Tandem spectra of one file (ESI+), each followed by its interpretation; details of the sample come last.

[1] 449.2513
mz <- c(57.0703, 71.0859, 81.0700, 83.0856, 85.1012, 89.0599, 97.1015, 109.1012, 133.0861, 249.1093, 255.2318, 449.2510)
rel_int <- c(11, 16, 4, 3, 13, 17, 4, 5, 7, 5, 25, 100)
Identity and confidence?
C23H38NaO7+; most likely C23H38O7 as [M+Na]+. No structure assigned. This ion alone may not settle the call. Estimated probability 0.71. RT = 370 s.
Peak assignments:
  m/z 57.0703 C4H9+
  m/z 71.0859 C5H11+
  m/z 81.0700 C6H9+
  m/z 83.0856 C6H11+
  m/z 85.1012 C6H13+
  m/z 89.0599 C4H9O2+
  m/z 97.1015 C7H13+
  m/z 109.1012 C8H13+
  m/z 133.0861 C6H13O3+
  m/z 249.1093 C12H18NaO4+
  m/z 255.2318 C16H31O2+
  m/z 449.2510 precursor

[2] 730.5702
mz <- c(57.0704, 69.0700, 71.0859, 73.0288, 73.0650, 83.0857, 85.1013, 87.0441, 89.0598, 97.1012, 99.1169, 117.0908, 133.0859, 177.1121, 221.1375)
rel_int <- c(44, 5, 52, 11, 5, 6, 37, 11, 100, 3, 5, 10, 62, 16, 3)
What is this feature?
[M+NH4]+ of C37H76O12; a weak lead is CCCCCCCCCCCCCCCOCCOCCOCCOCCOCCOCCOCCOCCOCCOCCOCCO or something close to it. Estimated probability 0.50. RT = 370 s.
Peak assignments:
  m/z 57.0704 C4H9+
  m/z 69.0700 C5H9+
  m/z 71.0859 C5H11+
  m/z 73.0288 C3H5O2+
  m/z 73.0650 C4H9O+
  m/z 83.0857 C6H11+
  m/z 85.1013 C6H13+
  m/z 87.0441 C4H7O2+
  m/z 89.0598 C4H9O2+
  m/z 99.1169 C7H15+
  m/z 117.0908 C6H13O2+
  m/z 133.0859 C6H13O3+
  m/z 177.1121 C8H17O4+
Candidates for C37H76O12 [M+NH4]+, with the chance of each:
  CCCCCCCCCCCCCCCOCCOCCOCCOCCOCCOCCOCCOCCOCCOCCOCCO 0.50
  other 0.50

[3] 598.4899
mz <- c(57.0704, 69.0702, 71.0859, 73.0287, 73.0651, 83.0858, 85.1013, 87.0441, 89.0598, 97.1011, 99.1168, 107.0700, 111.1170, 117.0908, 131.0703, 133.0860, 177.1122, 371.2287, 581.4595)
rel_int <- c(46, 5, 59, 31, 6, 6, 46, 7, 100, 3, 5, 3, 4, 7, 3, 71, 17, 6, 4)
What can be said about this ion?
[M+NH4]+ of C31H64O9; a weak lead is CCCCCCCCCCCCCCCOCCOCCOCCOCCOCCOCCOCCOCCO or something close to it. Class: Organooxygen compounds. Estimated probability 0.65. RT = 371 s.
Peak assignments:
  m/z 57.0704 C4H9+
  m/z 69.0702 C5H9+
  m/z 71.0859 C5H11+
  m/z 73.0287 C3H5O2+
  m/z 73.0651 C4H9O+
  m/z 83.0858 C6H11+
  m/z 85.1013 C6H13+
  m/z 87.0441 C4H7O2+
  m/z 99.1168 C7H15+
  m/z 117.0908 C6H13O2+
  m/z 371.2287 C16H35O9+
Candidates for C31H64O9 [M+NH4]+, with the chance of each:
  CCCCCCCCCCCCCCCOCCOCCOCCOCCOCCOCCOCCOCCO 0.65
  other 0.35

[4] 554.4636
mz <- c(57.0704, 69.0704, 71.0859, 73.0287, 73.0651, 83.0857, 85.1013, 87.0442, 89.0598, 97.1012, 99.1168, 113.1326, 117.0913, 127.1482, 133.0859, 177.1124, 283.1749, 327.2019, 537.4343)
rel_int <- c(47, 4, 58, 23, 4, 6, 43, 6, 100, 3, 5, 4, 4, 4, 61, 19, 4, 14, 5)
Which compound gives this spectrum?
[M+NH4]+ of C29H60O8; a weak lead is CCCCCCCCCCCCCCCOCCOCCOCCOCCOCCOCCOCCO or something close to it. Class: Organooxygen compounds. Estimated probability 0.65. RT = 372 s.
Peak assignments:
  m/z 57.0704 C4H9+
  m/z 69.0704 C5H9+
  m/z 71.0859 C5H11+
  m/z 73.0287 C3H5O2+
  m/z 73.0651 C4H9O+
  m/z 83.0857 C6H11+
  m/z 85.1013 C6H13+
  m/z 87.0442 C4H7O2+
  m/z 99.1168 C7H15+
  m/z 113.1326 C8H17+
  m/z 327.2019 C14H31O8+
Candidates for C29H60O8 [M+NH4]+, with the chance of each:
  CCCCCCCCCCCCCCCOCCOCCOCCOCCOCCOCCOCCO 0.65
  other 0.35

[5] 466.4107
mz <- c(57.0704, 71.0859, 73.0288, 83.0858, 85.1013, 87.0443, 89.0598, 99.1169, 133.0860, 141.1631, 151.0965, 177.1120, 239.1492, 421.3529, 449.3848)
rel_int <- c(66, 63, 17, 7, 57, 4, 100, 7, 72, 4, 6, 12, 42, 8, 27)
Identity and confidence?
[M+NH4]+ of C25H52O6; a weak lead is CCCCCCCCCCCCCCCOCCOCCOCCOCCOCCO or something close to it. Class: Organooxygen compounds. Estimated probability 0.57. RT = 375 s.
Peak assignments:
  m/z 57.0704 C4H9+
  m/z 71.0859 C5H11+
  m/z 73.0288 C3H5O2+
  m/z 83.0858 C6H11+
  m/z 85.1013 C6H13+
  m/z 99.1169 C7H15+
  m/z 141.1631 C10H21+
  m/z 151.0965 C6H15O4+
  m/z 239.1492 C10H23O6+
  m/z 421.3529 C23H49O6+
  m/z 449.3848 C25H53O6+
Candidates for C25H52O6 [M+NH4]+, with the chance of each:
  CCCCCCCCCCCCCCCOCCOCCOCCOCCOCCO 0.57
  other 0.43

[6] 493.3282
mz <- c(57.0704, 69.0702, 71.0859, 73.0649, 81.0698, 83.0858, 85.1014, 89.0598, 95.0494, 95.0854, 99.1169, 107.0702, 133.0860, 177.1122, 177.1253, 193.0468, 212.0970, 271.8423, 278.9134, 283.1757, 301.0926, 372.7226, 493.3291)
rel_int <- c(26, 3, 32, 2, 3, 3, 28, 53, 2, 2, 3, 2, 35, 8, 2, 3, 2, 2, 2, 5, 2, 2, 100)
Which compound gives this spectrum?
Best ion formula, uncertain: C30H46NaO4+. This ion alone may not settle the call. Estimated probability 0.78. RT = 376 s.
Peak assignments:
  m/z 57.0704 C4H9+
  m/z 69.0702 C5H9+
  m/z 71.0859 C5H11+
  m/z 81.0698 C6H9+
  m/z 83.0858 C6H11+
  m/z 85.1014 C6H13+
  m/z 99.1169 C7H15+
  m/z 107.0702 C4H11O3+
  m/z 193.0468 C8H10NaO4+
  m/z 493.3291 precursor

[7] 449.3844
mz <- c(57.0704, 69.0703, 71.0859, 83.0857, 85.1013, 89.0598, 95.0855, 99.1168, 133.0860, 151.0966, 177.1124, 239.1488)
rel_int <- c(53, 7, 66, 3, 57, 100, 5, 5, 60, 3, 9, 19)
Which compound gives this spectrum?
[M+H]+ of C25H52O6; a weak lead is CCCCCCCCCCCCCCCOCCOCCOCCOCCOCCO or something close to it. Class: Organooxygen compounds. Estimated probability 0.63. RT = 377 s.
Peak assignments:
  m/z 57.0704 C4H9+
  m/z 69.0703 C5H9+
  m/z 71.0859 C5H11+
  m/z 85.1013 C6H13+
  m/z 95.0855 C7H11+
  m/z 99.1168 C7H15+
  m/z 239.1488 C10H23O6+
Candidates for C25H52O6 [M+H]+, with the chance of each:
  CCCCCCCCCCCCCCCOCCOCCOCCOCCOCCO 0.63
  other 0.37

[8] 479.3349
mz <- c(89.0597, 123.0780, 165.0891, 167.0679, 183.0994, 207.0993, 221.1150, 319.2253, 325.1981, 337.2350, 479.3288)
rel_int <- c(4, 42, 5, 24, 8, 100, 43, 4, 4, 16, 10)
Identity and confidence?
C26H48NaO6+; most likely C26H48O6 as [M+Na]+. No structure assigned. This scan alone may not settle the call. Estimated probability 0.76. RT = 379 s.
Peak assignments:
  m/z 123.0780 C6H12NaO+
  m/z 165.0891 C8H14NaO2+
  m/z 167.0679 C7H12NaO3+
  m/z 183.0994 C8H16NaO3+
  m/z 207.0993 C10H16NaO3+
  m/z 221.1150 C11H18NaO3+
  m/z 319.2253 C18H32NaO3+
  m/z 337.2350 C18H34NaO4+

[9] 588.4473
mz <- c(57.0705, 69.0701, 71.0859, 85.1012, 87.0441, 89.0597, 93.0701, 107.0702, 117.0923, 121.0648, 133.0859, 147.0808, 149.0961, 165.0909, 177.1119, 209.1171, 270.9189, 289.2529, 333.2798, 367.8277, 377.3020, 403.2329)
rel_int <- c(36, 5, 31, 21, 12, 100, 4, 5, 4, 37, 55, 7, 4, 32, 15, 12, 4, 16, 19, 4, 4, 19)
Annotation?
[M+NH4]+ of C32H58O8; a weak lead is CCCCCCCCCCCCc1ccc(OCCOCCOCCOCCOCCOCCOCCO)cc1 or something close to it. Estimated probability 0.52. RT = 381 s.
Peak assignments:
  m/z 57.0705 C4H9+
  m/z 69.0701 C5H9+
  m/z 71.0859 C5H11+
  m/z 85.1012 C6H13+
  m/z 87.0441 C4H7O2+
  m/z 93.0701 C7H9+
  m/z 107.0702 C4H11O3+
  m/z 121.0648 C8H9O+
  m/z 147.0808 C10H11O+
  m/z 149.0961 C10H13O+
  m/z 165.0909 C10H13O2+
  m/z 209.1171 C12H17O3+
  m/z 289.2529 C20H33O+
  m/z 403.2329 C20H35O8+
Candidates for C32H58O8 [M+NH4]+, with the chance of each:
  CCCCCCCCCCCCc1ccc(OCCOCCOCCOCCOCCOCCOCCO)cc1 0.09
  CCCCCCCCCCC(C)c1ccc(OCCOCCOCCOCCOCCOCCOCCO)cc1 (in silico) 0.03
  other 0.88

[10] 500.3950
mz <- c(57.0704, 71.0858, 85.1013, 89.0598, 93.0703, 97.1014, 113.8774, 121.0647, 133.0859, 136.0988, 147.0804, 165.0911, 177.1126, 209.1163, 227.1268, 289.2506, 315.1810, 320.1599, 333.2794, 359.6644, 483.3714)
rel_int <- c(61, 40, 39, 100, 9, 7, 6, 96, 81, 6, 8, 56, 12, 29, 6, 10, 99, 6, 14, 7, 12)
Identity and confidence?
[M+NH4]+ of C28H50O6; a weak lead is CCCCCCCCCCCCc1ccc(OCCOCCOCCOCCOCCO)cc1 or something close to it. Class: Benzene and substituted derivatives. Estimated probability 0.51. RT = 382 s.
Peak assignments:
  m/z 57.0704 C4H9+
  m/z 71.0858 C5H11+
  m/z 85.1013 C6H13+
  m/z 93.0703 C7H9+
  m/z 97.1014 C7H13+
  m/z 121.0647 C8H9O+
  m/z 147.0804 C10H11O+
  m/z 165.0911 C10H13O2+
  m/z 315.1810 C16H27O6+
Candidates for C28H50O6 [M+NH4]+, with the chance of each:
  CCCCCCCCCCCCc1ccc(OCCOCCOCCOCCOCCO)cc1 0.17
  CCCCCCCCCC(C)(C)c1ccc(OCCOCCOCCOCCOCCO)cc1 (in silico) 0.05
  other 0.78

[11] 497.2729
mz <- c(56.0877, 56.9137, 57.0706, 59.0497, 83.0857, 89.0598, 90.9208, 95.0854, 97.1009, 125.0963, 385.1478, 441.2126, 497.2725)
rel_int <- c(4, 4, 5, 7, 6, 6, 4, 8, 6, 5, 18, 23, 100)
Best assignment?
Best ion formula, uncertain: C24H42NaO9+. This ion alone may not settle the call. Estimated probability 0.59. RT = 383 s.
Peak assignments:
  m/z 57.0706 C4H9+
  m/z 59.0497 C3H7O+
  m/z 83.0857 C6H11+
  m/z 89.0598 C4H9O2+
  m/z 95.0854 C7H11+
  m/z 97.1009 C7H13+
  m/z 125.0963 C8H13O+
  m/z 385.1478 C16H26NaO9+
  m/z 497.2725 precursor

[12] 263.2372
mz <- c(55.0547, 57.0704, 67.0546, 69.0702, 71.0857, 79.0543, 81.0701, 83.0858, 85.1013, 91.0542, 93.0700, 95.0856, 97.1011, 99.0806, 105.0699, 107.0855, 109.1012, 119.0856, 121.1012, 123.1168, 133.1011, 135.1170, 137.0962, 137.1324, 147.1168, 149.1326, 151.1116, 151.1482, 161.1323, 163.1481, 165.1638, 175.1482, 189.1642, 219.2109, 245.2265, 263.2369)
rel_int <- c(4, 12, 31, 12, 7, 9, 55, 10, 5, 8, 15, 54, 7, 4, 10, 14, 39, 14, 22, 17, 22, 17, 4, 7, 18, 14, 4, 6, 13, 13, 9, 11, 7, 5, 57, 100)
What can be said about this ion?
Ion formula C18H31O+; adduct and structure open. Class: Fatty Acyls. Estimated probability 1.00. RT = 386 s.
Peak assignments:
  m/z 55.0547 C4H7+
  m/z 57.0704 C4H9+
  m/z 67.0546 C5H7+
  m/z 69.0702 C5H9+
  m/z 71.0857 C5H11+
  m/z 79.0543 C6H7+
  m/z 81.0701 C6H9+
  m/z 83.0858 C6H11+
  m/z 85.1013 C6H13+
  m/z 91.0542 C7H7+
  m/z 93.0700 C7H9+
  m/z 95.0856 C7H11+
  m/z 97.1011 C7H13+
  m/z 99.0806 C6H11O+
  m/z 105.0699 C8H9+
  m/z 107.0855 C8H11+
  m/z 109.1012 C8H13+
  m/z 119.0856 C9H11+
  m/z 121.1012 C9H13+
  m/z 123.1168 C9H15+
  m/z 133.1011 C10H13+
  m/z 135.1170 C10H15+
  m/z 137.0962 C9H13O+
  m/z 137.1324 C10H17+
  m/z 147.1168 C11H15+
  m/z 149.1326 C11H17+
  m/z 151.1116 C10H15O+
  m/z 151.1482 C11H19+
  m/z 161.1323 C12H17+
  m/z 163.1481 C12H19+
  m/z 165.1638 C12H21+
  m/z 175.1482 C13H19+
  m/z 189.1642 C14H21+
  m/z 219.2109 C16H27+
  m/z 245.2265 C18H29+
  m/z 263.2369 precursor

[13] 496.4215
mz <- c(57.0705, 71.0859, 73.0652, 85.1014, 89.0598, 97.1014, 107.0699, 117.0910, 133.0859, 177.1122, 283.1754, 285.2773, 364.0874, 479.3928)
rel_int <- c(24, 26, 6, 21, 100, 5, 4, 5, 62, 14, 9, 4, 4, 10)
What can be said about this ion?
[M+NH4]+ of C26H54O7; a weak lead is 3,6,9,12,15,18-Hexaoxadotriacontan-1-ol, CCCCCCCCCCCCCCOCCOCCOCCOCCOCCOCCO or something close to it. Class: Organooxygen compounds. Estimated probability 0.59. RT = 387 s.
Peak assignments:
  m/z 57.0705 C4H9+
  m/z 71.0859 C5H11+
  m/z 73.0652 C4H9O+
  m/z 85.1014 C6H13+
  m/z 97.1014 C7H13+
  m/z 117.0910 C6H13O2+
  m/z 283.1754 C12H27O7+
Candidates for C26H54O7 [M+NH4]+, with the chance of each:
  3,6,9,12,15,18-Hexaoxadotriacontan-1-ol, CCCCCCCCCCCCCCOCCOCCOCCOCCOCCOCCO 0.59
  other 0.41

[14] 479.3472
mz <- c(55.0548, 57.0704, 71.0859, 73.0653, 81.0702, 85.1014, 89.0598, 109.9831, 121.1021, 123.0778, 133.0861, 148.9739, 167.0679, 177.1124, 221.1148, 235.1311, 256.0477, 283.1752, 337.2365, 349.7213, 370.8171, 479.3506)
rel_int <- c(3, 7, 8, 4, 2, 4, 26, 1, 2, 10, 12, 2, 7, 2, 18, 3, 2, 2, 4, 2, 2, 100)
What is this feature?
Low-mass fragments fit 133.0861 C6H13O3+, 89.0598 C4H9O2+, 85.1014 C6H13+, 81.0702 C6H9+, 73.0653 C4H9O+, 71.0859 C5H11+, 57.0704 C4H9+. Possible markers: 133.0861 (polyethylene glycol unit), 89.0598 (polyethylene glycol unit). Formula: undetermined. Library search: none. RT = 387 s

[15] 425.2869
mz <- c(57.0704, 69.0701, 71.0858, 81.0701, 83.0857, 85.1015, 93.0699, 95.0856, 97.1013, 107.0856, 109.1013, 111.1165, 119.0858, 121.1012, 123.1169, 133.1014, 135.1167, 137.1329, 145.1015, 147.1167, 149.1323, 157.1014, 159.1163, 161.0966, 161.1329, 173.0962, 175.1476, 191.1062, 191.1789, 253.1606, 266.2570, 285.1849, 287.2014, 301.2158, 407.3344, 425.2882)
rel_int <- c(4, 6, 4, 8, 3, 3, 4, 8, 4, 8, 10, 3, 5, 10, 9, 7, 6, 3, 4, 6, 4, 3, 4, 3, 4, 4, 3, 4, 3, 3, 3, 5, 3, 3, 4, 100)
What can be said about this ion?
Best ion formula, uncertain: C22H42NaO6+. This ion alone may not settle the call. Estimated probability 0.73. RT = 388 s.
Peak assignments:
  m/z 57.0704 C4H9+
  m/z 69.0701 C5H9+
  m/z 71.0858 C5H11+
  m/z 81.0701 C6H9+
  m/z 83.0857 C6H11+
  m/z 85.1015 C6H13+
  m/z 93.0699 C7H9+
  m/z 95.0856 C7H11+
  m/z 97.1013 C7H13+
  m/z 107.0856 C8H11+
  m/z 109.1013 C8H13+
  m/z 111.1165 C8H15+
  m/z 119.0858 C9H11+
  m/z 121.1012 C9H13+
  m/z 123.1169 C9H15+
  m/z 133.1014 C10H13+
  m/z 135.1167 C10H15+
  m/z 137.1329 C10H17+
  m/z 145.1015 C11H13+
  m/z 147.1167 C11H15+
  m/z 149.1323 C11H17+
  m/z 157.1014 C12H13+
  m/z 159.1163 C12H15+
  m/z 161.0966 C11H13O+
  m/z 161.1329 C12H17+
  m/z 173.0962 C12H13O+
  m/z 175.1476 C13H19+
  m/z 191.1062 C12H15O2+
  m/z 191.1789 C14H23+
  m/z 287.2014 C19H27O2+
  m/z 301.2158 C20H29O2+
  m/z 425.2882 precursor

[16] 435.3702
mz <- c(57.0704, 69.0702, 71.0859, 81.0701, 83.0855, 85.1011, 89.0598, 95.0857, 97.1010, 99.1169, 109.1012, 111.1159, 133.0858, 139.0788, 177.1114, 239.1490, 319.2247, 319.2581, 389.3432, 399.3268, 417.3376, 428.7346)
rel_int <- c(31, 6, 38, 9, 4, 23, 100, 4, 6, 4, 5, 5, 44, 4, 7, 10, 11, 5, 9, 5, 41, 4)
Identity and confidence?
Low-mass fragments fit 133.0858 C6H13O3+, 109.1012 C8H13+, 97.1010 C7H13+, 89.0598 C4H9O2+, 85.1011 C6H13+, 81.0701 C6H9+, 71.0859 C5H11+, 69.0702 C5H9+, 57.0704 C4H9+. Possible markers: 133.0858 (polyethylene glycol unit), 89.0598 (polyethylene glycol unit). Formula: undetermined. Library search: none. RT = 388 s

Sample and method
Organism: Homo sapiens
MS platform: Q Exactive
Run details: extract: ethanol-water (1:1); method: C18 reverse phase, positive ESI, Q Exactive; treatment: bacteriophage therapy with antibiotics; time: day 14; clinical group: Staphylococcus aureus device infection; material: skin swab
Study: Bacteriophage
